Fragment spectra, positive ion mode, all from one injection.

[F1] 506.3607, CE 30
57.071 62 C4H9+
60.082 42 C3H10N+
81.070 23
83.050 90 C5H7O+
86.097 207 C5H12N+
104.107 999 C5H14NO+
105.070 113 C8H9+
117.010 76
119.049 56 C8H7O+
123.117 38
125.000 79 C2H6O4P+
165.031 37
181.026 167 C5H10O5P+
184.073 268 C5H15NO4P+
240.099 132
244.997 43
321.028 121
367.283 116
369.182 55
377.091 126
378.095 22
405.121 129
406.126 25
407.101 98
433.153 44
449.146 43
461.184 124
506.360 245 C26H53NO6P+ precursor
Interpretation: A weak lead: LPC O-18:2, C26H52NO6P, [M+H]+. The spectrum may be mixed. Elutes at 304 s.

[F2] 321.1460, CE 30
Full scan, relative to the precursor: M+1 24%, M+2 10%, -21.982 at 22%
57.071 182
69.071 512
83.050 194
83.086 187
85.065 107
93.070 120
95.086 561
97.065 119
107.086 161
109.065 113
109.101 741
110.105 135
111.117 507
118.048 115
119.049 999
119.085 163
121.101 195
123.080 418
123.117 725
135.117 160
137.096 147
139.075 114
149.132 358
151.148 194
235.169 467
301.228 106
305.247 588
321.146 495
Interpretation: Small ions: 151.148 C11H19+, 149.132 C11H17+, 137.096 C9H13O+, 135.117 C10H15+, 123.080 C8H11O+, 121.101 C9H13+, 119.085 C9H11+, 111.117 C8H15+, 109.101 C8H13+, 109.065 C7H9O+, 107.086 C8H11+, 97.065 C6H9O+, 95.086 C7H11+, 93.070 C7H9+, 85.065 C5H9O+, 83.086 C6H11+, 83.050 C5H7O+, 69.071 C5H9+. Ranked ion formulas (unconfirmed): C14H26O6P+, score 0.36. Elutes at 304 s.

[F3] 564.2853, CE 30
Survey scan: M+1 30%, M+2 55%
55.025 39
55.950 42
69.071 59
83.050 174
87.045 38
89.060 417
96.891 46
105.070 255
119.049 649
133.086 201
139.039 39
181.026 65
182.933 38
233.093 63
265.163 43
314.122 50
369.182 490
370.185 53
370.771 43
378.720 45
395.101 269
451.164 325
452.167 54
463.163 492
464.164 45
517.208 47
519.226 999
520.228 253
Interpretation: Small ions: 133.086 C6H13O3+, 105.070 C8H9+, 89.060 C4H9O2+, 83.050 C5H7O+, 69.071 C5H9+. Elutes at 305 s.

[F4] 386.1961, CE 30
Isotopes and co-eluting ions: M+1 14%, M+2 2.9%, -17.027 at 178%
69.034 29
71.086 20
83.050 35
85.029 12
87.045 12
93.070 13
95.049 14
101.060 19
105.070 999 C8H9+
106.073 75
113.060 10
119.049 119 C8H7O+
120.053 12
121.065 187 C8H9O+
122.068 17
129.055 55 C6H9O3+
145.101 10
175.015 30
185.096 10
231.078 15
249.112 18
275.067 14
287.139 27
313.120 11
331.130 66
Interpretation: Ion C22H28NO5+, likely [M+NH4]+ of C22H24O5; structure open. Elutes at 305 s.
Ranked candidates for C22H24O5 [M+NH4]+: 12% Cc1ccc(C2OCC3OC4COC(c5ccc(C)cc5)OC4C3O2)cc1 (in silico) | 88% other

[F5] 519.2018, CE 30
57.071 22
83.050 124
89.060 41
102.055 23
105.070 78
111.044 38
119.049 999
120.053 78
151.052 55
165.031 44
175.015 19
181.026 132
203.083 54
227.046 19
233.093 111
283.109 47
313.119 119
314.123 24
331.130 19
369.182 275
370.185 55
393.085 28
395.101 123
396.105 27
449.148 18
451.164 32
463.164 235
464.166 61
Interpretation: Small ions: 105.070 C8H9+, 83.050 C5H7O+. The spectrum may be mixed. Elutes at 305 s.

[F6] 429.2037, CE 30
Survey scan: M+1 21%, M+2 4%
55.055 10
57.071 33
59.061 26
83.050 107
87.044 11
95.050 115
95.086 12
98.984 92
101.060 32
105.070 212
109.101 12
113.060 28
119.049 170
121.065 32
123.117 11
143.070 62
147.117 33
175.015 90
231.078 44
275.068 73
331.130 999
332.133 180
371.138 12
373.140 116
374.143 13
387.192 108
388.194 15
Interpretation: Small ions: 105.070 C8H9+, 95.050 C6H7O+, 83.050 C5H7O+. Elutes at 306 s.

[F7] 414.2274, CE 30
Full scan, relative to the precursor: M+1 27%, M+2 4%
55.055 19
57.071 100 C4H9+
71.050 19
83.050 468 C5H7O+
84.053 16
89.060 18
95.050 62 C6H7O+
99.044 149 C5H7O2+
105.070 939 C8H9+
106.073 75
109.101 73 C8H13+
119.049 261 C8H7O+
121.065 86 C8H9O+
123.117 17
129.055 192 C6H9O3+
175.015 225
202.107 60 C9H16NO4+
216.123 21
231.078 68
275.067 44
303.062 370
313.119 106
314.123 17
315.135 268
331.130 57
359.125 999
360.128 102
371.198 77
Interpretation: Ion C24H32NO5+, likely [M+NH4]+ of C24H28O5; structure open. Elutes at 306 s.

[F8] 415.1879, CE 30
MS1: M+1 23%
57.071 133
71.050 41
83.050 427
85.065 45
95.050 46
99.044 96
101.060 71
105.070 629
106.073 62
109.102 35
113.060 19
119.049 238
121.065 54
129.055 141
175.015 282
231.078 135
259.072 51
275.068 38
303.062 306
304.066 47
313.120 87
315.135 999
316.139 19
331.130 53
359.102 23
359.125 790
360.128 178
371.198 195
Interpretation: Small ions: 129.055 C6H9O3+, 121.065 C8H9O+, 105.070 C8H9+, 101.060 C5H9O2+, 99.044 C5H7O2+, 83.050 C5H7O+. Ranked ion formulas (unconfirmed): C25H28NaO4+, score 0.11. Elutes at 306 s.

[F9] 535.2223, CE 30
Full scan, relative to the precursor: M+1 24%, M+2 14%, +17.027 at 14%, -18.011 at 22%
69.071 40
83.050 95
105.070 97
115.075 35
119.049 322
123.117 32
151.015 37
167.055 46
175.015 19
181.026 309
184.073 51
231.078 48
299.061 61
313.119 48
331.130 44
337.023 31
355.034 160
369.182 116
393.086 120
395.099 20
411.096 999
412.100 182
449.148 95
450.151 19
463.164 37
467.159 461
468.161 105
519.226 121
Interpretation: Small ions: 105.070 C8H9+, 83.050 C5H7O+. Elutes at 307 s.

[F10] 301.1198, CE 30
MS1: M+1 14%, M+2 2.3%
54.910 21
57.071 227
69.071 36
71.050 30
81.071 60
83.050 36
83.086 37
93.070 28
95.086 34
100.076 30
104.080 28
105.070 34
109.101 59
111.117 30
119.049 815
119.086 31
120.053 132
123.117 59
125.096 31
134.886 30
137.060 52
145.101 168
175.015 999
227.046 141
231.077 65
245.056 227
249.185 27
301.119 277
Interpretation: Small ions: 145.101 C11H13+, 109.101 C8H13+, 81.071 C6H9+. Elutes at 307 s.

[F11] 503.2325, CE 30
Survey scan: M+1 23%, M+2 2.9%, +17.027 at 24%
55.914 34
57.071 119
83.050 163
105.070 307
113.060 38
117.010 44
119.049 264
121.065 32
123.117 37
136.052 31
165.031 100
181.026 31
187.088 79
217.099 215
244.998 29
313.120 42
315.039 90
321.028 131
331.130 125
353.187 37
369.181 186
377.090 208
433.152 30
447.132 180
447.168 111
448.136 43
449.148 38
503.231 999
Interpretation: Small ions: 121.065 C8H9O+, 113.060 C6H9O2+, 105.070 C8H9+, 83.050 C5H7O+. Elutes at 308 s.

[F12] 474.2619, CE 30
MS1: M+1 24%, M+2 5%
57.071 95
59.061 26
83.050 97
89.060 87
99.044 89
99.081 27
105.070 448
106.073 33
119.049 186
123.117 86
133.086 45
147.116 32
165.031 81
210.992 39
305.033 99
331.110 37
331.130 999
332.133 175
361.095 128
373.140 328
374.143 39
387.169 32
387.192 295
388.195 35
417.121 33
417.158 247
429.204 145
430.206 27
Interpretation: Neutral losses: C2H7N to 429.204. Small ions: 105.070 C8H9+, 99.044 C5H7O2+, 89.060 C4H9O2+, 83.050 C5H7O+. Elutes at 308 s.

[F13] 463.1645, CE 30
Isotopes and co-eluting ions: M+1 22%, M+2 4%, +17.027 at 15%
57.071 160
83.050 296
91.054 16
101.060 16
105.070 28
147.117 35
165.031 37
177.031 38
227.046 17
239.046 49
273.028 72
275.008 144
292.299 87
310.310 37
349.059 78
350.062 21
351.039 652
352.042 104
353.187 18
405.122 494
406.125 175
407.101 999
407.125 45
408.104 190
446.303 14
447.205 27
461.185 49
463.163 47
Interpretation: Ion C20H33O8P2+, likely [M+H]+ of C20H32O8P2; structure open. Elutes at 309 s.

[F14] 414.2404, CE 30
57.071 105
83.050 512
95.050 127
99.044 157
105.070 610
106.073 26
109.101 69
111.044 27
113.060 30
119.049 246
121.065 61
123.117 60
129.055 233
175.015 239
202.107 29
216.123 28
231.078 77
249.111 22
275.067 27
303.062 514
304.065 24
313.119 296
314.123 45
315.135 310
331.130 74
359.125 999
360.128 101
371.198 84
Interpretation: Small ions: 129.055 C6H9O3+, 121.065 C8H9O+, 109.101 C8H13+, 105.070 C8H9+, 99.044 C5H7O2+, 95.050 C6H7O+, 83.050 C5H7O+. The spectrum may be mixed. Elutes at 309 s.

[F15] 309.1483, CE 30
57.071 93 C4H9+
69.071 71 C5H9+
83.086 75 C6H11+
95.050 54 C6H7O+
95.086 111 C7H11+
97.065 70 C6H9O+
107.086 56 C8H11+
109.101 196 C8H13+
111.117 102 C8H15+ (C12H6O3 lost)
113.060 79 C6H9O2+ (C14H12O lost)
119.049 999 C8H7O+ (C12H14O2 lost)
120.053 79
121.101 101 C9H13+ (C11H8O3 lost)
123.117 81
131.086 57 C10H11+ (C10H10O3 lost)
139.075 66 C8H11O2+ (C12H10O lost)
145.101 560 C11H13+ (C9H8O3 lost)
146.104 84
149.132 54
151.148 55
153.091 82 C9H13O2+ (C11H8O lost)
173.096 327 C12H13O+ (C8H8O2 lost)
174.099 58
179.070 58 C10H11O3+ (C10H10 lost)
189.127 70 C13H17O+ (C7H4O2 lost)
195.138 176
207.138 221
235.132 59
Interpretation: Ion formula probably C20H21O3+. A better scan would help confirm this. The spectrum may be mixed. Elutes at 311 s.

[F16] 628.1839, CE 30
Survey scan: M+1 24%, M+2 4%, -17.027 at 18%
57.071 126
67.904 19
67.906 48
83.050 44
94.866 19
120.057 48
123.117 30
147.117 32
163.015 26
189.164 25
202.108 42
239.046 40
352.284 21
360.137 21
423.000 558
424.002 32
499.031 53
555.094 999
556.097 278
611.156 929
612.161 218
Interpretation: Ranked ion formulas (unconfirmed): C22H34N3O18+, score 0.36. Elutes at 311 s.

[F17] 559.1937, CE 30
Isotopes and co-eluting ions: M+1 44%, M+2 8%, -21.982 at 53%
77.943 40
98.937 56
105.070 246 C8H9+
109.102 46 C8H13+
119.049 999 C8H7O+
120.053 51
120.966 77
123.117 81
129.054 61 C6H9O3+
184.073 52
222.013 57
320.350 57
339.286 58
357.319 80
390.470 52
423.141 397 C22H24NaO7+ (C8H8O2 lost)
465.896 49
559.193 450 C30H32NaO9+ precursor
Interpretation: Ion C30H32NaO9+, likely [M+Na]+ of C30H32O9; structure open. Class: Benzene and substituted derivatives. Elutes at 311 s.

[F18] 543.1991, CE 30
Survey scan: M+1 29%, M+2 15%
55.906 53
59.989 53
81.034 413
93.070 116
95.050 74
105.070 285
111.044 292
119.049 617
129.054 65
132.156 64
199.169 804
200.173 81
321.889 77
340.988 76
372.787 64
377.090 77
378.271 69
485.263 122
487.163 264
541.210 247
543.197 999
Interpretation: Small ions: 111.044 C6H7O2+, 105.070 C8H9+, 95.050 C6H7O+, 93.070 C7H9+, 81.034 C5H5O+. Elutes at 311 s.

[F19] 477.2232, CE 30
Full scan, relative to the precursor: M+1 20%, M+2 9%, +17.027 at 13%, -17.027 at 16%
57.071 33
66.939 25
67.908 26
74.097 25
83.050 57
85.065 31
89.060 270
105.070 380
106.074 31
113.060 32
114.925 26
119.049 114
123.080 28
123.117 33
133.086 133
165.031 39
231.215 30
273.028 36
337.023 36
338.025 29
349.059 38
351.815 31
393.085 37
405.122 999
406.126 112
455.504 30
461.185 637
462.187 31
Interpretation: Small ions: 133.086 C6H13O3+, 105.070 C8H9+, 89.060 C4H9O2+, 83.050 C5H7O+. Elutes at 311 s.

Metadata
Sample origin: Cricetulus griseus
Mass spectrometer: Thermo Q Exactive Orbitrap
Study design: Lipidomics of Golgi membrane from Chinese hamster ovary cells to detect short acyl chain phosphatidylcholines. The finding suggests how short phosphatidic acid and diacylglycerol could be generated for COPI vesicle fission. Only one run is present, so there is no comparison.
Sample: extract: acidified chloroform/methanol (1:2); material: Golgi membrane from CHO cells; chromatography: Reversed phase; ACQUITY BEH C8 column (2.1 × 100 mm, 1.7 µm); Golgi membrane sample
Study: Analysis of short chain phosphatidylcholine (PC) on the Golgi membrane
Accession: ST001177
